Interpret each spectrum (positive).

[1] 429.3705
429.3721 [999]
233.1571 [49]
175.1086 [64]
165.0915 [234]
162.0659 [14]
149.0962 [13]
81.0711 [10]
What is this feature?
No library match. Candidate ion formulas, none certain: C29H49O2+, score 0.33. Retention time: 676 s.

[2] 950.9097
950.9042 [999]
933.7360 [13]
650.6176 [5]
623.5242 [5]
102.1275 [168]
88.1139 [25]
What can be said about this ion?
Best ion formula, uncertain: C60H120NO6+. Confidence 0.84. Retention time: 667 s.

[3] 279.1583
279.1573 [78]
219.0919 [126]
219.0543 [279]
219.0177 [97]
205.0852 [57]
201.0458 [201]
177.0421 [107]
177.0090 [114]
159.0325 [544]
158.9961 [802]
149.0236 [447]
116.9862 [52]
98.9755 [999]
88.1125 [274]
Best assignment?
Reads as calcium adduct ion (CaC10H27N2O4+). Confidence 0.73. Retention time: 679 s.

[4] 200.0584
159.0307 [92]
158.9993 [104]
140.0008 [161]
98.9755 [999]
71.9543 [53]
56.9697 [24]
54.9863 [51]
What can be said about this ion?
Reads as calcium adduct ion (CaC7H14NO3+). Confidence 0.58. Retention time: 579 s.

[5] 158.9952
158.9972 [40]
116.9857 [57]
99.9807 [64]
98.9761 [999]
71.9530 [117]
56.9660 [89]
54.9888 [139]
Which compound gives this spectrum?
Reads as inorganic or metal-containing ion. Confidence 0.80. Retention time: 707 s.

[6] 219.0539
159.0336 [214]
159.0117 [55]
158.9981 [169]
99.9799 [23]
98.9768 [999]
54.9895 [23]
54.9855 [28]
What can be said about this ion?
Reads as metal adduct ion. Confidence 0.60. Retention time: 673 s.

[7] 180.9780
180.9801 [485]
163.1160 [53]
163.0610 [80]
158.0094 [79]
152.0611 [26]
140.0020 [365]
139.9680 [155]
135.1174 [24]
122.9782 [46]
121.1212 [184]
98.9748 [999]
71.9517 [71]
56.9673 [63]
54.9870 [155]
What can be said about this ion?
Reads as inorganic or metal-containing ion. Confidence 0.80. Retention time: 704 s.

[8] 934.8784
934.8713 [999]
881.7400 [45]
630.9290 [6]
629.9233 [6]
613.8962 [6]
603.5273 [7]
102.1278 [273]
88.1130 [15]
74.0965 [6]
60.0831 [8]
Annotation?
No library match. No confident formula. Low-mass fragments fit 102.1278 C6H16N+, 88.1130 C5H14N+. Retention time: 636 s.

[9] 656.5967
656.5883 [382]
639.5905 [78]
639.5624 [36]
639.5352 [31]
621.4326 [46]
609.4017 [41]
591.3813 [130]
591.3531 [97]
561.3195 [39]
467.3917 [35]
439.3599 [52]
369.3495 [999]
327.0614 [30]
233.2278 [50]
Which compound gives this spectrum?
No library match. Candidate ion formulas, none certain: C43H78NO3+, score 0.54. If C43H78NO3+: assigned ions: 369.3495 C27H45+, 233.2278 C17H29+. Retention time: 571 s.

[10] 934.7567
934.7531 [999] (precursor)
931.7909 [10]
917.7214 [100] (C59H97O7+ (NH3 lost))
899.6919 [13]
830.5433 [12]
625.5169 [67] (C41H69O4+)
623.5032 [304] (C41H67O4+)
621.4789 [12]
613.4814 [34] (C39H65O5+)
599.5024 [18] (C39H67O4+)
589.4702 [10]
337.2744 [24] (C21H37O3+)
88.1126 [14]
59.0625 [14]
What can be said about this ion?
Ion C59H100NO7+, likely [M+NH4]+ of C59H96O7; structure open. Class: Glycerolipids. Confidence 0.87. Retention time: 575 s.

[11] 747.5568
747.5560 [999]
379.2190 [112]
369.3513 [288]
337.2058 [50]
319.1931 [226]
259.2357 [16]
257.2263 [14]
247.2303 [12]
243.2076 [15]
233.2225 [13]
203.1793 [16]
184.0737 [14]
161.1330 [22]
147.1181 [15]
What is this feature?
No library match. No confident formula. Low-mass fragments fit 161.1330 C12H17+, 147.1181 C11H15+. Retention time: 640 s.

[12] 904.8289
904.8294 [999] (precursor)
887.7101 [19]
647.4824 [16]
599.5182 [21]
599.4922 [15]
597.4861 [21]
577.5129 [15]
575.5068 [35] (C37H67O4+)
573.4856 [27]
184.0728 [45]
102.1282 [337]
Identity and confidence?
Best ion formula, uncertain: C57H110NO6+. Confidence 0.72. Retention time: 608 s.

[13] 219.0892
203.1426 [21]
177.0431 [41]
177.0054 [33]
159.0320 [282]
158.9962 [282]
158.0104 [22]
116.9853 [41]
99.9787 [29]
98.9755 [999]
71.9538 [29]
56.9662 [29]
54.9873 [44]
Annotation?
Reads as metal adduct ion. Confidence 0.71. Retention time: 685 s.

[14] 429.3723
429.3718 [999] (precursor)
401.3281 [40]
383.3272 [116]
205.1211 [57] (C13H17O2+)
191.1455 [46]
191.1050 [73]
165.0911 [466] (C10H13O2+)
163.1108 [156] (C11H15O+)
149.0949 [54] (C10H13O+)
102.1264 [33]
89.1160 [19]
88.1222 [19]
88.1123 [31]
57.0717 [41]
What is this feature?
The ion is C29H49O2+. This scan alone may not settle the call. Confidence 0.97. Retention time: 697 s.

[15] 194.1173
194.1178 [999] (precursor)
135.0442 [735] (C8H7O2+ (C3H9N lost))
107.0497 [282] (C7H7O+ (C4H9NO lost))
79.0562 [15]
77.0397 [45] (C6H5+)
58.0671 [54]
Which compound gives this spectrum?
Tentatively (4-carboxyphenyl)methyl-trimethylazanium, C[N+](C)(C)Cc1ccc(C(=O)O)cc1 (C11H16NO2, [M]+). Confidence 0.56. Retention time: 1070 s.
Possible structures for C11H16NO2 [M]+ (probability): 0.56 (4-carboxyphenyl)methyl-trimethylazanium, C[N+](C)(C)Cc1ccc(C(=O)O)cc1 | 0.06 (3-carboxyphenyl)methyl-trimethylazanium, C[N+](C)(C)Cc1cccc(C(=O)O)c1 | 0.38 none of these

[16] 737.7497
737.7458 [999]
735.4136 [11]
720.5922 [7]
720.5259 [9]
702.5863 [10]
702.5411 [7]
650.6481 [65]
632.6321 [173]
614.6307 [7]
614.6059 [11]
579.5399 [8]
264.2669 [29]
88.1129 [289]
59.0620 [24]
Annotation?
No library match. Candidate ion formulas, none certain: C47H97N2O3+, score 0.32. Low-mass fragments fit 88.1129 C5H14N+. Retention time: 535 s.

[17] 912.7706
912.7675 [999] (precursor)
899.7040 [33]
895.7388 [157] (C57H99O7+ (NH3 lost))
615.4968 [22]
613.4821 [35] (C39H65O5+)
603.5330 [127] (C39H71O4+)
601.5188 [708] (C39H69O4+)
599.5031 [32] (C39H67O4+)
577.5204 [21]
575.5032 [18]
88.1128 [45]
Best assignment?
Best ion formula, uncertain: C57H102NO7+. Retention time: 590 s.

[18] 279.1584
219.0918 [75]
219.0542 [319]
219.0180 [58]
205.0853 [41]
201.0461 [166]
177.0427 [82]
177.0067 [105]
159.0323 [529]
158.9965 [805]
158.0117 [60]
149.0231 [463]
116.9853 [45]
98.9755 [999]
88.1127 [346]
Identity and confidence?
Reads as calcium adduct ion (CaC10H27N2O4+). Confidence 0.73. Retention time: 708 s.

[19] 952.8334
952.8286 [999] (precursor)
935.7342 [46]
935.6887 [27]
905.6440 [9]
863.5385 [34]
845.5433 [18]
653.4772 [5]
627.5013 [26] (C40H67O5+)
291.2361 [5]
102.1272 [242]
88.1105 [10]
74.0968 [9]
Which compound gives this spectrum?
Best ion formula, uncertain: C61H110NO6+. This scan alone may not settle the call. Confidence 0.73. Retention time: 590 s.

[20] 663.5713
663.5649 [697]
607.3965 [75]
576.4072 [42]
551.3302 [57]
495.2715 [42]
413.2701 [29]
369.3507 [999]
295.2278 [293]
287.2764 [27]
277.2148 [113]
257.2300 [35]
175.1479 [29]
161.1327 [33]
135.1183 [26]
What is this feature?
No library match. Candidate ion formulas, none certain: C45H75O3+, score 0.46. Retention time: 569 s.

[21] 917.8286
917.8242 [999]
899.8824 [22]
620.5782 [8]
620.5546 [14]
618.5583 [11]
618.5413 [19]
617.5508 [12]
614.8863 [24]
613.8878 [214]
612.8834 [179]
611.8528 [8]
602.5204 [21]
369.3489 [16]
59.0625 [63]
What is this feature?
Best ion formula, uncertain: C57H109N2O6+. Another ion of the same compound would help confirm this. Retention time: 638 s.

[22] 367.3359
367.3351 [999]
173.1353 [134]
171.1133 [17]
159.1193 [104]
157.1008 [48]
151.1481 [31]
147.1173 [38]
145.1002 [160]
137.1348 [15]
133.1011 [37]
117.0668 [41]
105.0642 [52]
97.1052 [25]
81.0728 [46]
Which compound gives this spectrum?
Best ion formula, uncertain: C27H43+. Retention time: 553 s.

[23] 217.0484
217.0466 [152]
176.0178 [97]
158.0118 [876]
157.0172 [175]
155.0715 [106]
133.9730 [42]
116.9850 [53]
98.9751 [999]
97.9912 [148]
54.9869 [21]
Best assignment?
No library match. Candidate ion formulas, none certain: C7H10ClN4O2+, score 0.37. Retention time: 696 s.

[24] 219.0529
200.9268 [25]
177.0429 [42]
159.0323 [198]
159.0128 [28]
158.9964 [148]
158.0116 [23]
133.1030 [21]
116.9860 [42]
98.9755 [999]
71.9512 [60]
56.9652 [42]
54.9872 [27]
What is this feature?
Reads as metal adduct ion. Confidence 0.60. Retention time: 591 s.

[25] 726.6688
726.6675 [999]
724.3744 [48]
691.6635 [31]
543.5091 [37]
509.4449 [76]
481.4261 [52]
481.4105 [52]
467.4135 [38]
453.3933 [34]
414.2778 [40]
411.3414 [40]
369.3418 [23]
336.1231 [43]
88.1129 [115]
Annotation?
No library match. No confident formula. Low-mass fragments fit 88.1129 C5H14N+. Retention time: 571 s.

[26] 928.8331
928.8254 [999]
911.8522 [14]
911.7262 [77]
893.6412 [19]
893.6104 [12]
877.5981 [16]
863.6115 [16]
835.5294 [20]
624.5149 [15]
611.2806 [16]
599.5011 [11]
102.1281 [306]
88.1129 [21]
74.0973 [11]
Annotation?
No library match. No confident formula. Low-mass fragments fit 102.1281 C6H16N+, 88.1129 C5H14N+. Retention time: 600 s.

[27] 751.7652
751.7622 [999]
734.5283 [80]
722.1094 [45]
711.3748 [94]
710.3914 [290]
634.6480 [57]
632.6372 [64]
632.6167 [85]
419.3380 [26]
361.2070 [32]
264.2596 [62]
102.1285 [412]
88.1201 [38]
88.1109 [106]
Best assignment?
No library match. No confident formula. Low-mass fragments fit 102.1285 C6H16N+, 88.1109 C5H14N+. Retention time: 536 s.

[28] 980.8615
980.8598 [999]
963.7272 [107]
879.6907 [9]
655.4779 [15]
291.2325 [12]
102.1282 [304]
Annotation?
Best ion formula, uncertain: C63H114NO6+. This scan alone may not settle the call. Confidence 0.75. Retention time: 605 s.

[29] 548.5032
548.5011 [912] (precursor)
531.4229 [154]
531.3814 [91]
489.2410 [61]
475.4125 [999] (C31H55O3+ (C4H11N lost))
468.3810 [170]
419.3516 [773] (C27H47O3+)
317.1068 [84]
205.1226 [107] (C13H17O2+)
167.0701 [196] (C9H11O3+)
163.1116 [131] (C11H15O+)
149.0583 [413]
107.0503 [216] (C7H7O+)
102.1272 [91]
Identity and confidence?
[M+NH4]+ of C35H62O3; probably Irganox 1076, CCCCCCCCCCCCCCCCCCOC(=O)CCc1cc(C(C)(C)C)c(O)c(C(C)(C)C)c1 or a near isomer. Class: Fatty Acyls. Confidence 0.84. Retention time: 682 s.
Possible structures for C35H62O3 [M+NH4]+ (probability): 0.37 Irganox 1076, CCCCCCCCCCCCCCCCCCOC(=O)CCc1cc(C(C)(C)C)c(O)c(C(C)(C)C)c1 | 0.03 octadecyl 3-(2,3-ditert-butyl-4-hydroxyphenyl)propanoate, CCCCCCCCCCCCCCCCCCOC(=O)CCc1ccc(O)c(C(C)(C)C)c1C(C)(C)C | 0.60 none of these

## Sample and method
Source: Homo sapiens
Material: plasma
Clinical group: Coats disease
Project: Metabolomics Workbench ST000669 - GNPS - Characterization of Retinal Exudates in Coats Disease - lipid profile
